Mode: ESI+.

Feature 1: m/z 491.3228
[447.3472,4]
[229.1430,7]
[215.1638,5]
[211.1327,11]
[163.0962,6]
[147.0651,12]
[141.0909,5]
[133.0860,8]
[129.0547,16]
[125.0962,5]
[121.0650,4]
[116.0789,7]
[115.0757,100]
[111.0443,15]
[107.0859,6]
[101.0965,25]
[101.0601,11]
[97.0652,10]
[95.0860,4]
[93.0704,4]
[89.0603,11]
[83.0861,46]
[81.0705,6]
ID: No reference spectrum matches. Candidate ion formulas, none certain: C25H47O9+ 0.21. By mass alone: 129.0547 C6H9O3+, 115.0757 C6H11O2+, 111.0443 C6H7O2+, 107.0859 C8H11+, 101.0965 C6H13O+, 101.0601 C5H9O2+, 97.0652 C6H9O+, 89.0603 C4H9O2+, 83.0861 C6H11+, 81.0705 C6H9+. RT = 295 s

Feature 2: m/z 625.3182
[625.3189,100] = C30H50NaO12+ (precursor)
[438.2177,9]
[437.2142,30] = C21H34NaO8+
[249.1093,2] = C12H18NaO4+
[228.1312,2]
[227.1276,14] = C12H19O4+
[212.0973,3]
[211.0940,29] = C9H16NaO4+
[189.1122,6] = C9H17O4+
[171.1019,2] = C9H15O3+
[153.0908,1] = C9H13O2+
[135.0805,2]
[133.0859,2]
[125.0963,10]
[109.1014,1] = C8H13+
[107.0859,3] = C8H11+
[103.0757,2] = C5H11O2+
[97.1016,6] = C7H13+
[93.0703,1] = C7H9+
[89.0602,3] = C4H9O2+
[83.0861,3] = C6H11+
[81.0704,2] = C6H9+
ID: Ion formula probably C30H50NaO12+. RT = 294 s

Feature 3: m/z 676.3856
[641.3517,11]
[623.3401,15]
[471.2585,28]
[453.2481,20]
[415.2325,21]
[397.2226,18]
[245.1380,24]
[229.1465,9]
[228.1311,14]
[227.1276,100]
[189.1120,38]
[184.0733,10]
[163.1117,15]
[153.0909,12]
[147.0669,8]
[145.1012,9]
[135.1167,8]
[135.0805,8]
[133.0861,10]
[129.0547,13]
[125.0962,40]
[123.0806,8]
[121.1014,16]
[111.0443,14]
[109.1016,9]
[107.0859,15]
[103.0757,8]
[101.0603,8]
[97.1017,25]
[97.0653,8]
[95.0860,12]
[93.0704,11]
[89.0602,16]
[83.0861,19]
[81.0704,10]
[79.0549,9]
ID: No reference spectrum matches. No formula scored well. Mass differences fit H2O + NH3 to 641.3517. By mass alone: 163.1117 C11H15O+, 145.1012 C11H13+, 135.1167 C10H15+, 129.0547 C6H9O3+, 121.1014 C9H13+, 111.0443 C6H7O2+, 109.1016 C8H13+, 107.0859 C8H11+, 103.0757 C5H11O2+, 101.0603 C5H9O2+, 97.1017 C7H13+, 97.0653 C6H9O+, 95.0860 C7H11+, 93.0704 C7H9+, 89.0602 C4H9O2+, 83.0861 C6H11+, 81.0704 C6H9+, 79.0549 C6H7+. RT = 293 s

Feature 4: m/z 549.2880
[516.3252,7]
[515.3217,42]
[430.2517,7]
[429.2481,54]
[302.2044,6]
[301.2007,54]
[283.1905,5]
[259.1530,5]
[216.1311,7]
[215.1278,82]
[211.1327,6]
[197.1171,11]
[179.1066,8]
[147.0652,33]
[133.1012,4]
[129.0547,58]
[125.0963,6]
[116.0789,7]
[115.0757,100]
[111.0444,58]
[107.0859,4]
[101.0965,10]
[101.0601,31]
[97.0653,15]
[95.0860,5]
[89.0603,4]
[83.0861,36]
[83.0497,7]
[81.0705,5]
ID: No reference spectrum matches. Candidate ion formulas, none certain: C30H45O7S+ 0.67; C26H45O12+ 0.15. Top candidate: [M+H]+ of C30H44O7S. If C30H45O7S+: fragments: 429.2481 C26H37O3S+, 301.2007 C16H29O5+, 283.1905 C16H27O4+, 215.1278 C11H19O4+, 211.1327 C12H19O3+, 197.1171 C11H17O3+, 179.1066 C11H15O2+, 147.0652 C6H11O4+, 129.0547 C6H9O3+, 115.0757 C6H11O2+, 111.0444 C6H7O2+, 107.0859 C8H11+, 101.0965 C6H13O+, 101.0601 C5H9O2+, 97.0653 C6H9O+, 95.0860 C7H11+, 83.0861 C6H11+, 83.0497 C5H7O+, 81.0705 C6H9+. RT = 298 s

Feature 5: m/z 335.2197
[335.2191,100] = C18H32NaO4+ (precursor)
[319.2322,3]
[317.2145,3]
[294.2420,6]
[277.2161,3] = C18H29O2+ loss of H3NaO2
[275.2045,2]
[175.1146,2]
[163.1118,3] = C11H15O+
[159.1167,3] = C12H15+
[151.1136,2]
[149.0964,2] = C10H13O+
[147.1169,3] = C11H15+
[145.1030,3]
[137.0961,2] = C9H13O+
[135.1167,3] = C10H15+
[135.0806,2]
[133.1015,4]
[131.0873,2]
[125.0961,3]
[123.0806,4]
[121.1014,4] = C9H13+
[119.0857,3] = C9H11+
[111.0809,3] = C7H11O+
[111.0444,2] = C6H7O2+
[109.1016,5] = C8H13+
[109.0652,3] = C7H9O+
[107.0859,6] = C8H11+
[105.0702,3] = C8H9+
[99.0809,4] = C6H11O+
[99.0445,3] = C5H7O2+
[95.0861,6] = C7H11+
[95.0496,2] = C6H7O+
[93.0704,5] = C7H9+
[83.0498,2] = C5H7O+
[81.0705,6] = C6H9+
[79.0549,2] = C6H7+
ID: Tentatively the lipid FA 18:2;O2 (C18H32O4, [M+Na]+). (p = 0.53). RT = 296 s

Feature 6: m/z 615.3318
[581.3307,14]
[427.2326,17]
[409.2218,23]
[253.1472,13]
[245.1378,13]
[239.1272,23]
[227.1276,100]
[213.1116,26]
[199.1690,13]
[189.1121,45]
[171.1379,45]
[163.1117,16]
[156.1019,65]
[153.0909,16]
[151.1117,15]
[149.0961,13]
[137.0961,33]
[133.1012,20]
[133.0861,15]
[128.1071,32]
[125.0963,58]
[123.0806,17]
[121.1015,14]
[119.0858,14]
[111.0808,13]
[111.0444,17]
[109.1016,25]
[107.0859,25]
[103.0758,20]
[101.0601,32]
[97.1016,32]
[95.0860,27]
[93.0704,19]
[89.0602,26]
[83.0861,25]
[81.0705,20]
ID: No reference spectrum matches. No formula scored well. By mass alone: 156.1019 C8H14NO2+, 151.1117 C10H15O+, 149.0961 C10H13O+, 137.0961 C9H13O+, 128.1071 C7H14NO+, 121.1015 C9H13+, 119.0858 C9H11+, 111.0808 C7H11O+, 111.0444 C6H7O2+, 109.1016 C8H13+, 107.0859 C8H11+, 103.0758 C5H11O2+, 101.0601 C5H9O2+, 97.1016 C7H13+, 95.0860 C7H11+, 93.0704 C7H9+, 89.0602 C4H9O2+, 83.0861 C6H11+, 81.0705 C6H9+. RT = 297 s

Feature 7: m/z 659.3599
[659.3678,15] = C31H56NaO13+ (precursor)
[623.3410,10]
[471.2589,12]
[453.2487,21]
[415.2327,15] = C21H35O8+
[397.2224,18] = C21H33O7+
[245.1420,14]
[228.1315,12]
[227.1276,100] = C12H19O4+
[213.1152,12]
[189.1121,38] = C9H17O4+
[185.1536,13] = C11H21O2+
[181.1219,10] = C11H17O2+
[171.1379,15] = C10H19O2+
[171.1019,11] = C9H15O3+
[163.1118,14] = C11H15O+
[153.0909,12] = C9H13O2+
[135.0805,12]
[133.1012,10]
[133.0861,16]
[125.0963,46]
[121.1014,13] = C9H13+
[119.0858,10] = C9H11+
[111.0807,9] = C7H11O+
[111.0444,15] = C6H7O2+
[109.1016,13] = C8H13+
[107.0859,24] = C8H11+
[103.0758,20] = C5H11O2+
[101.0602,10] = C5H9O2+
[97.1017,29] = C7H13+
[95.0861,14] = C7H11+
[93.0704,14] = C7H9+
[89.0602,28] = C4H9O2+
[83.0861,19] = C6H11+
[83.0497,10] = C5H7O+
[81.0705,13] = C6H9+
ID: Ion formula probably C31H56NaO13+. This spectrum alone may not be enough to confirm it. (p = 0.65). RT = 295 s

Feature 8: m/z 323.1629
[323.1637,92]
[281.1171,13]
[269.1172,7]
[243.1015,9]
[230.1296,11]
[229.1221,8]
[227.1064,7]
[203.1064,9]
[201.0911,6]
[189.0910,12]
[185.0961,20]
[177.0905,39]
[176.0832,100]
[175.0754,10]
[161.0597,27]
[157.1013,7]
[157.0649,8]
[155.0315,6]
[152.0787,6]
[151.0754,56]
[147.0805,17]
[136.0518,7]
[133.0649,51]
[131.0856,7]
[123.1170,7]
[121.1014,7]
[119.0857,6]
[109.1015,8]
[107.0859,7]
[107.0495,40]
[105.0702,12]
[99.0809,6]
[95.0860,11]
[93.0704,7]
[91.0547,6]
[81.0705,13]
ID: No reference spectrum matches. Candidate ion formulas, none certain: C21H23O3+ 0.57. If C21H23O3+: peaks explained: 281.1171 C18H17O3+, 269.1172 C17H17O3+, 243.1015 C15H15O3+, 229.1221 C15H17O2+, 227.1064 C15H15O2+, 203.1064 C13H15O2+, 201.0911 C13H13O2+, 189.0910 C12H13O2+, 185.0961 C13H13O+, 177.0905 C11H13O2+, 175.0754 C11H11O2+, 161.0597 C10H9O2+, 157.1013 C12H13+, 157.0649 C11H9O+, 151.0754 C9H11O2+, 147.0805 C10H11O+, 133.0649 C9H9O+, 131.0856 C10H11+, 123.1170 C9H15+, 121.1014 C9H13+, 119.0857 C9H11+, 109.1015 C8H13+, 107.0859 C8H11+, 107.0495 C7H7O+, 105.0702 C8H9+, 99.0809 C6H11O+, 95.0860 C7H11+, 93.0704 C7H9+, 91.0547 C7H7+, 81.0705 C6H9+. Mass differences fit C3H6 to 281.1171. RT = 298 s

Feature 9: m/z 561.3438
[561.3428,70] = C32H49O8+ (precursor)
[527.3205,29]
[401.2570,22]
[387.2399,20] = C20H35O7+
[385.2220,33] = C20H33O7+
[369.2271,27] = C20H33O6+
[245.1375,23] = C12H21O5+
[229.1436,18] = C12H21O4+
[227.1275,55] = C12H19O4+
[215.1273,35] = C11H19O4+
[213.1117,18] = C11H17O4+
[203.1274,18] = C10H19O4+
[189.1121,74] = C9H17O4+
[175.0985,18]
[147.0654,20] = C6H11O4+
[143.1084,18]
[139.1117,20] = C9H15O+
[133.0860,25]
[129.0548,32] = C6H9O3+
[125.0962,100]
[123.0806,18]
[121.1014,23] = C9H13+
[115.0757,22] = C6H11O2+
[111.0808,20] = C7H11O+
[111.0444,34] = C6H7O2+
[109.1015,21] = C8H13+
[107.0859,33] = C8H11+
[103.0758,24] = C5H11O2+
[101.0602,24] = C5H9O2+
[97.1016,60] = C7H13+
[95.0860,55] = C7H11+
[93.0704,24] = C7H9+
[89.0602,45]
[83.0861,59] = C6H11+
[83.0498,17] = C5H7O+
[81.0704,31] = C6H9+
ID: Ion formula probably C32H49O8+. A better scan would help confirm this. (p = 0.54). RT = 293 s

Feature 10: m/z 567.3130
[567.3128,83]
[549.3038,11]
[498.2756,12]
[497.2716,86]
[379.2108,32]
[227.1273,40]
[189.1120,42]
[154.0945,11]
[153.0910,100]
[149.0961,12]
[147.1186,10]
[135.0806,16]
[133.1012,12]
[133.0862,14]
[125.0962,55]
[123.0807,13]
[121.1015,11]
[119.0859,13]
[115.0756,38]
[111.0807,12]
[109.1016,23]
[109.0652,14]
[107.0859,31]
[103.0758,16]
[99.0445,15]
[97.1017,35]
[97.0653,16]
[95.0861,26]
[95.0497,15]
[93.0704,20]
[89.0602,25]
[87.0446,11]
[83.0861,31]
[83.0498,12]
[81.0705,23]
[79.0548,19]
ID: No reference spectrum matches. Candidate ion formulas, none certain: C28H48NaO10+ 0.44; C25H47N2O12+ 0.26. Mass differences fit H2O to 549.3038. By mass alone: 149.0961 C10H13O+, 121.1015 C9H13+, 119.0859 C9H11+, 115.0756 C6H11O2+, 111.0807 C7H11O+, 109.1016 C8H13+, 109.0652 C7H9O+, 107.0859 C8H11+, 103.0758 C5H11O2+, 99.0445 C5H7O2+, 97.1017 C7H13+, 97.0653 C6H9O+, 95.0861 C7H11+, 95.0497 C6H7O+, 93.0704 C7H9+, 89.0602 C4H9O2+, 87.0446 C4H7O2+, 83.0861 C6H11+, 83.0498 C5H7O+, 81.0705 C6H9+, 79.0548 C6H7+. RT = 295 s

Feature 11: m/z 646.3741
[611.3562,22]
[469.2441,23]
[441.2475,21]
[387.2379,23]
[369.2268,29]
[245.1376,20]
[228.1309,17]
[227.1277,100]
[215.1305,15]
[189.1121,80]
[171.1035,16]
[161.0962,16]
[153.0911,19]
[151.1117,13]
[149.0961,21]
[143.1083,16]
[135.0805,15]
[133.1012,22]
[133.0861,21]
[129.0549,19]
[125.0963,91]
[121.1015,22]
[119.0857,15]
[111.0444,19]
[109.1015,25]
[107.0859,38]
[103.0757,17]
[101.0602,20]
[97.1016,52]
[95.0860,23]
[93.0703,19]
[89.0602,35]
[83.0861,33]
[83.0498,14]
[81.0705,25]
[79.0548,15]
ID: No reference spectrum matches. No formula scored well. By mass alone: 151.1117 C10H15O+, 149.0961 C10H13O+, 129.0549 C6H9O3+, 121.1015 C9H13+, 119.0857 C9H11+, 111.0444 C6H7O2+, 109.1015 C8H13+, 107.0859 C8H11+, 103.0757 C5H11O2+, 101.0602 C5H9O2+, 97.1016 C7H13+, 95.0860 C7H11+, 93.0703 C7H9+, 89.0602 C4H9O2+, 83.0861 C6H11+, 83.0498 C5H7O+, 81.0705 C6H9+, 79.0548 C6H7+. RT = 297 s

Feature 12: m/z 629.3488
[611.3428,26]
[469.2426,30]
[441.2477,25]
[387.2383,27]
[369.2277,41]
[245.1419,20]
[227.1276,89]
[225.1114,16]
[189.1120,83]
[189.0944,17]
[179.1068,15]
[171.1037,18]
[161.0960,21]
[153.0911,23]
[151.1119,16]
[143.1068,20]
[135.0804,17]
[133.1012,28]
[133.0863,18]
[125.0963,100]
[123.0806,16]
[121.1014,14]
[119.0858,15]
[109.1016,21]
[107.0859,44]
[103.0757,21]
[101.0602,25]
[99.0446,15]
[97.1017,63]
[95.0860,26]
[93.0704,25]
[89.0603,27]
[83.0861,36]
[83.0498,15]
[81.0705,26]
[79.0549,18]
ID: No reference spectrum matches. Candidate ion formulas, none certain: C30H54NaO12+ 0.08. By mass alone: 151.1119 C10H15O+, 143.1068 C8H15O2+, 121.1014 C9H13+, 119.0858 C9H11+, 109.1016 C8H13+, 107.0859 C8H11+, 103.0757 C5H11O2+, 101.0602 C5H9O2+, 99.0446 C5H7O2+, 97.1017 C7H13+, 95.0860 C7H11+, 93.0704 C7H9+, 89.0603 C4H9O2+, 83.0861 C6H11+, 83.0498 C5H7O+, 81.0705 C6H9+, 79.0549 C6H7+. RT = 296 s

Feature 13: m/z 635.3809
[601.4166,23]
[515.3332,37]
[501.3194,15] = C30H45O6+
[443.2648,14] = C23H39O8+
[347.2429,49] = C18H35O6+
[315.2164,26] = C17H31O5+
[287.2013,19] = C19H27O2+
[273.1807,34]
[229.1434,70] = C12H21O4+
[227.1273,41] = C12H19O4+
[215.1274,41] = C11H19O4+
[211.1326,60] = C12H19O3+
[189.1118,28] = C9H17O4+
[173.0813,14] = C8H13O4+
[147.0652,51] = C6H11O4+
[143.1178,75]
[141.0909,18] = C8H13O2+
[133.0861,23]
[129.0548,77] = C6H9O3+
[125.0962,43]
[123.0807,14]
[121.1014,14] = C9H13+
[119.1069,25] = C6H15O2+
[111.0444,71] = C6H7O2+
[109.1015,17] = C8H13+
[107.0860,23] = C8H11+
[105.0915,26] = C5H13O2+
[103.0757,27] = C5H11O2+
[101.0965,27] = C6H13O+
[101.0601,39] = C5H9O2+
[97.1017,24] = C7H13+
[95.0860,18] = C7H11+
[89.0603,30]
[83.0861,100] = C6H11+
[83.0499,14] = C5H7O+
[81.0705,19] = C6H9+
ID: Ion formula probably C35H55O10+. (p = 0.53). RT = 293 s

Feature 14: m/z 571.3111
[555.3152,11]
[444.2669,22]
[443.2639,67] = C23H39O8+
[385.2219,14] = C20H33O7+
[297.2058,9] = C17H29O4+
[229.1432,34] = C12H21O4+
[227.1276,41] = C12H19O4+
[216.1310,11]
[215.1276,71] = C11H19O4+
[213.1113,8]
[211.1327,31] = C12H19O3+
[197.1170,14] = C11H17O3+
[189.1121,30] = C9H17O4+
[179.1066,11] = C11H15O2+
[171.1379,39] = C10H19O2+
[147.0652,51] = C6H11O4+
[141.0909,13] = C8H13O2+
[135.0805,10]
[133.1012,10]
[129.0547,87] = C6H9O3+
[125.0962,36]
[123.0807,11]
[111.0807,9] = C7H11O+
[111.0444,100] = C6H7O2+
[109.1015,14] = C8H13+
[107.0859,19] = C8H11+
[103.0757,12] = C5H11O2+
[101.0601,47] = C5H9O2+
[97.1016,22] = C7H13+
[95.0860,21] = C7H11+
[95.0496,10] = C6H7O+
[93.0703,12] = C7H9+
[89.0603,11] = C4H9O2+
[83.0861,50] = C6H11+
[83.0497,18] = C5H7O+
[81.0705,15] = C6H9+
ID: Ion formula probably C29H47O11+. A better scan would help confirm this. (p = 0.70). RT = 298 s

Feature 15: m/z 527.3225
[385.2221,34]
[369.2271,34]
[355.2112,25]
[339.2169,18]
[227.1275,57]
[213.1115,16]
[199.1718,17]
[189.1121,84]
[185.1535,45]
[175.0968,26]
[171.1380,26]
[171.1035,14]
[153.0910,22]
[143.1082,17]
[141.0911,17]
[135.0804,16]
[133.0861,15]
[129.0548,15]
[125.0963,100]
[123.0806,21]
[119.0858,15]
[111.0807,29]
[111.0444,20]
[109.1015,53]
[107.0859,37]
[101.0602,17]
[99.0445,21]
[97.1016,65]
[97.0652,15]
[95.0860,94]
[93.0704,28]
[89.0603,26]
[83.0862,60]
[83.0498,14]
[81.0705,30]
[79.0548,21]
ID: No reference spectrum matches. Candidate ion formulas, none certain: C28H47O9+ 0.58. If C28H47O9+: fragment formulas: 385.2221 C20H33O7+, 369.2271 C20H33O6+, 355.2112 C19H31O6+, 339.2169 C19H31O5+, 227.1275 C12H19O4+, 213.1115 C11H17O4+, 189.1121 C9H17O4+, 185.1535 C11H21O2+, 175.0968 C8H15O4+, 171.1380 C10H19O2+, 153.0910 C9H13O2+, 141.0911 C8H13O2+, 129.0548 C6H9O3+, 119.0858 C9H11+, 111.0807 C7H11O+, 111.0444 C6H7O2+, 109.1015 C8H13+, 107.0859 C8H11+, 101.0602 C5H9O2+, 99.0445 C5H7O2+, 97.1016 C7H13+, 97.0652 C6H9O+, 95.0860 C7H11+, 93.0704 C7H9+, 89.0603 C4H9O2+, 83.0862 C6H11+, 83.0498 C5H7O+, 81.0705 C6H9+, 79.0548 C6H7+. RT = 296 s

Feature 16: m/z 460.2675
[443.2637,7]
[415.2104,5] = C23H28N4NaO2+ loss of C2H7N
[215.1275,5] = C10H16N4Na+
[147.0652,8]
[135.0805,26]
[129.0547,10]
[125.0963,5]
[120.0891,10]
[119.0858,100] = C9H11+
[111.0444,10] = C6H7O2+
[107.0859,9] = C8H11+
[101.0601,5] = C5H9O2+
[83.0861,6] = C6H11+
ID: Ion formula probably C25H35N5NaO2+. A better scan would help confirm this. (p = 0.83). RT = 293 s

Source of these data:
Listed for the study as a whole: Homo sapiens, environmental samples
Mass spectrometer: Orbitrap (Q-Exactive)
Study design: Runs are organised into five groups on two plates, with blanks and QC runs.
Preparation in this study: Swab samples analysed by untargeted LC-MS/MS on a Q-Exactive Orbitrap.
This injection: material: swab
